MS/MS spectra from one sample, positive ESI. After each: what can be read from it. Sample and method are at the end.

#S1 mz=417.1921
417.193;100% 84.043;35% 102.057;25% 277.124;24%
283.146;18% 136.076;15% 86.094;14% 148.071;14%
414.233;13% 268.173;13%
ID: By mass alone: 136.076 C8H10NO+. Possible markers: 136.076 (tyrosine immonium). Elutes at 0.8 min.

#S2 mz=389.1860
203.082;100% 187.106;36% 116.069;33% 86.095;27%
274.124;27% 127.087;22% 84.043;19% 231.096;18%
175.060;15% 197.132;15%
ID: Likely formula C16H28N4O5S ([M+H]+, ion C16H29N4O5S+). Class: Polypeptides. This scan alone may not settle the call. (p = 0.84). Elutes at 1.1 min.
Chance of each structure for C16H28N4O5S [M+H]+: CSCCC(NC(=O)C(C)N)C(=O)NC(C)C(=O)N1CCCC1C(=O)O (in silico) (0.17); other (0.83)
Peaks: 84.043 = C4H6NO+; 86.095 = C5H12N+; 127.087 = C6H11N2O+; 187.106 = C8H15N2O3+; 203.082 = C11H11N2O2+; 231.096 = C9H15N2O5+

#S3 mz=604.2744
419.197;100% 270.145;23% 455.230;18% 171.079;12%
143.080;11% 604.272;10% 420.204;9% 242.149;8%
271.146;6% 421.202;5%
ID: Likely formula C24H41N7O9S ([M+H]+, ion C24H42N7O9S+). Class: Carboxylic acids and derivatives. This scan alone may not settle the call. (p = 0.91). Elutes at 1.3 min.
Chance of each structure for C24H41N7O9S [M+H]+: CSCCC(NC(=O)C(NC(=O)CNC(=O)C1CC(O)CN1C(=O)C(CCC(N)=O)NC(=O)CN)C(C)C)C(=O)O (in silico) (0.15); other (0.85)
Peaks: 171.079 = C12H11O+; 242.149 = C11H20N3O3+; 604.272 = C24H42N7O9S+ precursor

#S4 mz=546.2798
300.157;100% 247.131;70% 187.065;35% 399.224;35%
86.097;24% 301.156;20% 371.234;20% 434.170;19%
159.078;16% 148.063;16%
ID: Likely formula C23H39N5O10 ([M+H]+, ion C23H40N5O10+). This scan alone may not settle the call. (p = 0.71). Elutes at 1.9 min.
Peaks: 86.097 = C5H12N+; 148.063 = C8H8N2O+•; 159.078 = C9H9N3+•; 371.234 = C22H31N2O3+; 434.170 = C21H26N2O8+•

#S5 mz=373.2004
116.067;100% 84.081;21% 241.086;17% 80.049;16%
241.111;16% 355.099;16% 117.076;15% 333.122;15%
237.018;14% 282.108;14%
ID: By mass alone: 84.081 C5H10N+, 80.049 C5H6N+. Possible markers: 84.081 (lysine or pipecolate immonium). Elutes at 1.9 min.

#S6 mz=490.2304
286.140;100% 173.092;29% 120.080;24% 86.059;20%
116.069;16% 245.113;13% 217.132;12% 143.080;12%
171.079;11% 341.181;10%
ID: Tentatively Gly-Phe-Hyp-Gly-Pro, NCC(=O)NC(Cc1ccccc1)C(=O)N1CC(O)CC1C(=O)NCC(=O)N1CCCC1C(=O)O or a related isomer (C23H31N5O7, [M+H]+). Class: Carboxylic acids and derivatives. (p = 0.58). Elutes at 2.3 min.
Chance of each structure for C23H31N5O7 [M+H]+: Gly-Phe-Hyp-Gly-Pro, NCC(=O)NC(Cc1ccccc1)C(=O)N1CC(O)CC1C(=O)NCC(=O)N1CCCC1C(=O)O (0.58); other (0.42)
Peaks: 86.059 = C4H8NO+; 120.080 = C8H10N+; 171.079 = C12H11O+; 173.092 = C7H13N2O3+; 217.132 = C13H17N2O+; 245.113 = C10H17N2O5+; 341.181 = C15H25N4O5+

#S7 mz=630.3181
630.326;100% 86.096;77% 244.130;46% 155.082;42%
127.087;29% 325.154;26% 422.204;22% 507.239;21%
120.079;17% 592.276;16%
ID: Ion formula probably C30H44N7O8+. (p = 0.68). Elutes at 2.4 min.
Chance of each structure for C30H43N7O8 [M+H]+: NCCCCC(NC(=O)C1CCC(=O)N1)C(=O)NC(Cc1ccccc1)C(=O)N1CCCC1C(=O)NC(CCC(N)=O)C(=O)O (in silico) (0.10); other (0.90)
Peaks: 86.096 = C5H12N+; 127.087 = C6H11N2O+; 155.082 = C7H11N2O2+; 325.154 = C19H21N2O3+; 507.239 = C22H33N7O7+•; 630.326 = C30H44N7O8+ precursor

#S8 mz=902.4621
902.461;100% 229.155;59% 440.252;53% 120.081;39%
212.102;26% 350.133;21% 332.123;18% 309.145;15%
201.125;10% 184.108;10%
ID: Likely formula C42H63N9O13 ([M+H]+, ion C42H64N9O13+). (p = 0.80). Elutes at 2.6 min.
Peaks: 120.081 = C8H10N+; 184.108 = C8H14N3O2+; 201.125 = C12H15N3+•; 212.102 = C9H14N3O3+; 229.155 = C11H21N2O3+; 902.461 = C42H64N9O13+ precursor

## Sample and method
Study organism: Homo sapiens
Instrument: maXis
Method: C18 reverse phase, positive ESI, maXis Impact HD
Setting: aerobic
Medium: brain heart infusion broth
Extract: SPE, 100% methanol elution
Material: culture supernatant
Strain: Streptococcus parasanguinis CC87K
Data set: HMP cultures full set
